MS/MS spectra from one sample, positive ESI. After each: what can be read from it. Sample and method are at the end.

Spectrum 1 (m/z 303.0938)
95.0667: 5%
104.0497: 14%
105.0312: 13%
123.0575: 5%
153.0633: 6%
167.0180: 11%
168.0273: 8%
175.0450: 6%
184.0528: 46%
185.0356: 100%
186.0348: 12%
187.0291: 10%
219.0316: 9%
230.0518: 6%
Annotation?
Likely Asp-Phe, NC(CC(=O)O)C(=O)NC(Cc1ccccc1)C(=O)O or a close isomer (C13H16N2O5, [M+Na]+). This ion alone may not settle the call. Elutes at 68 s.
Fragment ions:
  104.0497: C7H6N+
  105.0312: C5H6NaO+
  153.0633: C5H10N2NaO2+

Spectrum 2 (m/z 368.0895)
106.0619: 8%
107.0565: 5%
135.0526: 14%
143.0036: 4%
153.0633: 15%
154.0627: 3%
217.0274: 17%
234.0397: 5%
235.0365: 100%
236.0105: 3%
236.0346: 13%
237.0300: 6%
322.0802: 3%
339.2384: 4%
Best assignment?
Formula candidates: C15H18N3O6S+, score 0.70; C18H14N3O6+, score 0.09. If right, neutral C15H17N3O6S, [M+H]+. If C15H18N3O6S+: main product ions: 234.0397 C11H8NO5+, 217.0274 C7H9N2O4S+. Elutes at 132 s.

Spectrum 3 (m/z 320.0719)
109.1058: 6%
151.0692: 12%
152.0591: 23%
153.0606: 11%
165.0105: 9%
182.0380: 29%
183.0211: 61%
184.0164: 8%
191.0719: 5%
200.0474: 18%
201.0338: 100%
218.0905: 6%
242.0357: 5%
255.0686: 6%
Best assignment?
Formula candidates: C12H19NO5PS+, score 0.30. Elutes at 140 s.

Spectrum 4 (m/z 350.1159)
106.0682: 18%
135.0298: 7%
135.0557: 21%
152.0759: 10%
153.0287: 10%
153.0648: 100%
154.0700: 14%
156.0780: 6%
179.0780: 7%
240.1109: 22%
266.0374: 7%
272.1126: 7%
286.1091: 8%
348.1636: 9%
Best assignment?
Best ion formula, uncertain: C16H20N3O4S+. Elutes at 157 s.
Fragment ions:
  106.0682: C4H12NS+
  135.0557: C7H7N2O+
  153.0287: C6H5N2O3+
  153.0648: C7H9N2O2+
  240.1109: C14H14N3O+
  266.0374: C14H8N3OS+ (loss of C2H12O3)

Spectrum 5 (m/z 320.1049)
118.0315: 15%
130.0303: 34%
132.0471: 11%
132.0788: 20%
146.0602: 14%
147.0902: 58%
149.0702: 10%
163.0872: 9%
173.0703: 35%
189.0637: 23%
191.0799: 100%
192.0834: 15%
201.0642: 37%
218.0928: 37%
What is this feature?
Formula candidates: C15H18N3O3S+, score 0.76. If right, neutral C15H17N3O3S, [M+H]+. If C15H18N3O3S+: fragment formulas: 218.0928 C11H12N3O2+, 201.0642 C11H9N2O2+, 191.0799 C10H11N2O2+, 189.0637 C10H9N2O2+, 173.0703 C10H9N2O+, 163.0872 C9H11N2O+, 149.0702 C8H9N2O+, 147.0902 C9H11N2+, 146.0602 C9H8NO+, 132.0471 C5H10NOS+, 130.0303 C5H8NOS+, 118.0315 C4H8NOS+. Elutes at 160 s.

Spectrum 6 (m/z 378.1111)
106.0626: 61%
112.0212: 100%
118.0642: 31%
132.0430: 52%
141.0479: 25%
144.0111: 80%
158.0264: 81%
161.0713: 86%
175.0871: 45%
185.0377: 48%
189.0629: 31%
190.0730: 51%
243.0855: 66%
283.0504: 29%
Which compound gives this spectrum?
Formula candidates: C17H20N3O5S+, score 0.51. If right, neutral C17H19N3O5S, [M+H]+. If C17H20N3O5S+: peaks explained: 243.0855 C15H15OS+, 175.0871 C10H11N2O+, 161.0713 C9H9N2O+, 158.0264 C6H8NO2S+, 144.0111 C5H6NO2S+, 141.0479 C6H9N2S+, 132.0430 C8H6NO+, 118.0642 C8H8N+, 112.0212 C5H6NS+. Elutes at 164 s.

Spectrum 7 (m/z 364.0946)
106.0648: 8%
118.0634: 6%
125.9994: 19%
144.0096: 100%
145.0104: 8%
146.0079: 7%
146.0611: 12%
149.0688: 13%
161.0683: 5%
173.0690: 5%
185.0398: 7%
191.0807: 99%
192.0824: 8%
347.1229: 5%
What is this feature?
Formula candidates: C16H18N3O5S+, score 0.30. Elutes at 168 s.

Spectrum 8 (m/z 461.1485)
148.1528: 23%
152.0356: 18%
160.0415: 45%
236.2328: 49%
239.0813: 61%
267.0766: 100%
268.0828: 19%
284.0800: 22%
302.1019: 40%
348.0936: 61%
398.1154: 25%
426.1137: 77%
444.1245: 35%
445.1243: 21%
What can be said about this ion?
Mass differences fit NH3 to 444.1245, H2O + NH3 to 426.1137. Formula candidates: C21H25N4O6S+, score 0.74. If right, neutral C21H24N4O6S, [M+H]+. If C21H25N4O6S+: main product ions: 444.1245 C21H22N3O6S+, 426.1137 C21H20N3O5S+, 398.1154 C20H20N3O4S+, 284.0800 C18H10N3O+, 160.0415 C6H10NO2S+. Elutes at 172 s.

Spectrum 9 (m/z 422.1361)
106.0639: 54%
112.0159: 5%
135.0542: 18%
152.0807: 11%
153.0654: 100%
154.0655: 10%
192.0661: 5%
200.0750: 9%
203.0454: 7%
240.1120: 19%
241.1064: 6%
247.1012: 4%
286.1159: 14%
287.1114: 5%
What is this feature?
Formula candidates: C19H24N3O6S+, score 0.14. Elutes at 178 s.

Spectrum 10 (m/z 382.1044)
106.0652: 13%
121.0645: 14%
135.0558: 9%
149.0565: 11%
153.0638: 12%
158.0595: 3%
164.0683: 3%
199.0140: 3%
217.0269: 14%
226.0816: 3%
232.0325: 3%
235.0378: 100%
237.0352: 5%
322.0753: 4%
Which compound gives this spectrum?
Best ion formula, uncertain: C17H17N3NaO6+. This ion alone may not settle the call. Elutes at 178 s.
Fragment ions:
  106.0652: C7H8N+
  121.0645: C8H9O+
  135.0558: C7H7N2O+

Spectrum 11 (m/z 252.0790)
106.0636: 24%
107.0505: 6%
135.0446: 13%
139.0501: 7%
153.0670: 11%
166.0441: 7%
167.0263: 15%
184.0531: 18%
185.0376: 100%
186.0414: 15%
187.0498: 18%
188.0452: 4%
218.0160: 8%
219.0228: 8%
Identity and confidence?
Formula candidates: C11H14N3O2S+, score 0.65. If right, neutral C11H13N3O2S, [M+H]+. If C11H14N3O2S+: fragment formulas: 187.0498 C10H7N2O2+, 185.0376 C7H9N2O2S+, 184.0531 C7H10N3OS+, 167.0263 C7H7N2OS+, 166.0441 C7H8N3S+, 153.0670 C7H9N2O2+, 139.0501 C6H7N2O2+, 135.0446 C8H7O2+, 106.0636 C7H8N+. Elutes at 185 s.

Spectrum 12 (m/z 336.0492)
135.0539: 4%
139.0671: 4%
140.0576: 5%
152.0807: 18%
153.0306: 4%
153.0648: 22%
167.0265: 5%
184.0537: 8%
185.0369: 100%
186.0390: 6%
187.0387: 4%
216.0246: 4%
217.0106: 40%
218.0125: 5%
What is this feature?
Formula candidates: C10H14N3O8S+, score 0.47. Elutes at 187 s.

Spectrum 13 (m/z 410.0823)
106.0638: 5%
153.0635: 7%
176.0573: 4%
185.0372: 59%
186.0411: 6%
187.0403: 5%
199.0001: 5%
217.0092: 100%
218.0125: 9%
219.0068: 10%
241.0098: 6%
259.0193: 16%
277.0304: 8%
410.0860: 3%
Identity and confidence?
Formula candidates: C16H16N3O10+, score 0.64. If right, neutral C16H15N3O10, [M+H]+. If C16H16N3O10+: peaks explained: 277.0304 C8H9N2O9+, 259.0193 C8H7N2O8+, 241.0098 C8H5N2O7+, 217.0092 C6H5N2O7+, 106.0638 C7H8N+. Elutes at 197 s.

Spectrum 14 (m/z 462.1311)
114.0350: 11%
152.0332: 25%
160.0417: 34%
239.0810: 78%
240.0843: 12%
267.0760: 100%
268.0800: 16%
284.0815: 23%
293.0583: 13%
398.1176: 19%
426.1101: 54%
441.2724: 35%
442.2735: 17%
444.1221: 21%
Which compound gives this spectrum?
Tentatively Lenampicillin, Cc1oc(=O)oc1COC(=O)C1N2C(=O)C(NC(=O)C(N)c3ccccc3)C2SC1(C)C or a related isomer (C21H23N3O7S, [M+H]+). Elutes at 199 s.
Candidates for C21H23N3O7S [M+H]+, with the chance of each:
  Lenampicillin, Cc1oc(=O)oc1COC(=O)C1N2C(=O)C(NC(=O)C(N)c3ccccc3)C2SC1(C)C: 0.58
  not listed: 0.42
Fragment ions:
  152.0332: C7H6NO3+
  160.0417: C6H10NO2S+
  239.0810: C14H11N2O2+
  267.0760: C15H11N2O3+
  398.1176: C20H20N3O4S+ (loss of CH2O2 + H2O)
  426.1101: C21H20N3O5S+ (loss of 2 H2O)
  444.1221: C21H22N3O6S+ (loss of H2O)

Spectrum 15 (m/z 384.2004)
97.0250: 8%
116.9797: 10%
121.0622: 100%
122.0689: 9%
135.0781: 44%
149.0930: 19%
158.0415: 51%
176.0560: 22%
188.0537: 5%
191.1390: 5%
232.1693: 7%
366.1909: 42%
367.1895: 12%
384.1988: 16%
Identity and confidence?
Mass differences fit H2O to 366.1909. Formula candidates: C17H31NNaO7+, score 0.15. Elutes at 206 s.

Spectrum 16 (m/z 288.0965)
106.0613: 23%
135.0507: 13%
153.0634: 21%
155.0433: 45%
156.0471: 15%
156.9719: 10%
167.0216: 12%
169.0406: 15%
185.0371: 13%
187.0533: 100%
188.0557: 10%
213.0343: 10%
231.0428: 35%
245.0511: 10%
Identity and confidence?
Best ion formula, uncertain: C17H15NNaO2+. This ion alone may not settle the call. Elutes at 206 s.
Fragment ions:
  106.0613: C5H9NNa+
  231.0428: C14H8NaO2+ (loss of C3H7N)

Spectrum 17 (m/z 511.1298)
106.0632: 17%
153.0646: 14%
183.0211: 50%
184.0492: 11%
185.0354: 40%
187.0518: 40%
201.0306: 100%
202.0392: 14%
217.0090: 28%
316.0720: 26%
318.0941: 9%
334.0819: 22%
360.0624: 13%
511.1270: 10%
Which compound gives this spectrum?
Formula candidates: C20H23N4O12+, score 0.24. Elutes at 207 s.

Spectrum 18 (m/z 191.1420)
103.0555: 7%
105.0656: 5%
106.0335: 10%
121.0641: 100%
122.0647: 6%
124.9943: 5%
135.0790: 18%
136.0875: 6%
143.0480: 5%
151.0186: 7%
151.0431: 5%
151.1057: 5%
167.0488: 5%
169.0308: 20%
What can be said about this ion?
Best ion formula, uncertain: C13H19O+. This ion alone may not settle the call. Elutes at 209 s.
Fragment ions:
  103.0555: C8H7+ (loss of C5H12O)
  121.0641: C8H9O+ (loss of C5H10)
  135.0790: C9H11O+ (loss of C4H8)

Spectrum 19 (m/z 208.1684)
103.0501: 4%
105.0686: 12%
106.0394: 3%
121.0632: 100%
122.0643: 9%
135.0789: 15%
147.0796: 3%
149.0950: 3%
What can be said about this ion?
Best ion formula, uncertain: C13H22NO+. This scan alone may not settle the call. Elutes at 211 s.
Fragment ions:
  105.0686: C8H9+
  121.0632: C8H9O+ (loss of C5H13N)
  135.0789: C9H11O+ (loss of C4H11N)

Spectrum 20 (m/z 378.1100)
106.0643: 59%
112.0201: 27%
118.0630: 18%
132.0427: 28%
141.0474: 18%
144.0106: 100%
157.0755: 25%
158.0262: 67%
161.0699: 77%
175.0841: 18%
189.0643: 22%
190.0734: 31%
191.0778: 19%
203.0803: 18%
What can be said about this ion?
Formula candidates: C15H19F3N3O3S+, score 0.46; C17H20N3O5S+, score 0.25. Elutes at 214 s.

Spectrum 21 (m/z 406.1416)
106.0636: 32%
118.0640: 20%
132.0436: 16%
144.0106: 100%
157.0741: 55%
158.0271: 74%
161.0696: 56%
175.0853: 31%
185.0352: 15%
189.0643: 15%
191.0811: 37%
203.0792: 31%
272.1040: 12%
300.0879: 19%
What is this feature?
Formula candidates: C19H24N3O5S+, score 0.43. Elutes at 214 s.

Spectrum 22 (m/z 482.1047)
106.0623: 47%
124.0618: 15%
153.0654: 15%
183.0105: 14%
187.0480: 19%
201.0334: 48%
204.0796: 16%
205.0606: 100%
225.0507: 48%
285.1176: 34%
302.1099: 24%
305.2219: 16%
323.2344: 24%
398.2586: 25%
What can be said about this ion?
Formula candidates: C20H24N3O7S2+, score 0.09. Elutes at 221 s.

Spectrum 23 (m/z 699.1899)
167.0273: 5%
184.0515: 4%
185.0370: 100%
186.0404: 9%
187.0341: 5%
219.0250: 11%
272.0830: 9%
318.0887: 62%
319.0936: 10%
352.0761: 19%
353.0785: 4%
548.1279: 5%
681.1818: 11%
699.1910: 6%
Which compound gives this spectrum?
Mass differences fit H2O to 681.1818. Elutes at 222 s.

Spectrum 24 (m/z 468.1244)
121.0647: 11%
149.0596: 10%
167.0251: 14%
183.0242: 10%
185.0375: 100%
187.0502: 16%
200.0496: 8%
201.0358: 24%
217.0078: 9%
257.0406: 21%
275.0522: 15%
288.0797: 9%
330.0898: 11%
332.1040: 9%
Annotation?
Formula candidates: C19H22N3O11+, score 0.19; C20H26N3O6S2+, score 0.09. Elutes at 233 s.

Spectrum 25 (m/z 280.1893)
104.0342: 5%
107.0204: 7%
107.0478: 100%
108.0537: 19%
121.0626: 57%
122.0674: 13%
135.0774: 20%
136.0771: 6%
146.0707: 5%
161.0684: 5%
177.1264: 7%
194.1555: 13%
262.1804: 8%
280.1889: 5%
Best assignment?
C16H26NO3+; most likely C16H25NO3 as [M+H]+. No structure assigned. This scan alone may not settle the call. Elutes at 234 s.
Fragment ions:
  104.0342: C3H6NO3+
  107.0478: C7H7O+
  136.0771: C8H10NO+
  177.1264: C12H17O+
  194.1555: C12H20NO+ (loss of C4H6O2)
  262.1804: C16H24NO2+ (loss of H2O)
  280.1889: C16H26NO3+ precursor

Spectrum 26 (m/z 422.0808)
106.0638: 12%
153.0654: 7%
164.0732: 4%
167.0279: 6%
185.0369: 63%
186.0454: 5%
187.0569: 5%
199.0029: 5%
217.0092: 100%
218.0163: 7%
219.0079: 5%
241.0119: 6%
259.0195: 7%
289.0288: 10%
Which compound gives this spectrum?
Formula candidates: C17H16N3O10+, score 0.11. Elutes at 234 s.

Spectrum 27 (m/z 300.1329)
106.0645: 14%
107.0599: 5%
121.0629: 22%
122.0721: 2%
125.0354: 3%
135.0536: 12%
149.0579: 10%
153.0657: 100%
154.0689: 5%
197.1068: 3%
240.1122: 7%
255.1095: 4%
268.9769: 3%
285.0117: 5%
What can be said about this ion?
Formula candidates: C16H18N3O3+, score 0.63. If right, neutral C16H17N3O3, [M+H]+. If C16H18N3O3+: assigned ions: 240.1122 C14H14N3O+, 153.0657 C7H9N2O2+, 135.0536 C7H7N2O+, 107.0599 C6H7N2+, 106.0645 C7H8N+. Elutes at 240 s.

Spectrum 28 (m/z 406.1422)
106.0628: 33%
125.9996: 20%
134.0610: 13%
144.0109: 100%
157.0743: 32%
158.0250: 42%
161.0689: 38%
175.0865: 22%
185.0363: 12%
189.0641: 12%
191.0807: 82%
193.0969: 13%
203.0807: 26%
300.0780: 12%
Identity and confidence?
Formula candidates: C19H24N3O5S+, score 0.40. Elutes at 248 s.

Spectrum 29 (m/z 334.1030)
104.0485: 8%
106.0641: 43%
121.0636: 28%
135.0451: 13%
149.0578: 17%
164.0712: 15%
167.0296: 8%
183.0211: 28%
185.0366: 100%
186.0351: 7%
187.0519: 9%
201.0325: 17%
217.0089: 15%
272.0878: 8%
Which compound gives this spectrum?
Best ion formula, uncertain: C18H17NNaO4+. This ion alone may not settle the call. Elutes at 253 s.
Fragment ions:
  135.0451: C8H7O2+
  164.0712: C9H10NO2+
  167.0296: C6H8NaO4+

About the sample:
Source given for the study: animalia
Instrument: maXis
Preparation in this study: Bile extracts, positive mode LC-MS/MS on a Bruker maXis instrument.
Method: positive mode LC-MS/MS, maXis
Material: bile
Study: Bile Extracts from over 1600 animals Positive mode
Tags: Bile Acids, Animals, Bile Salts
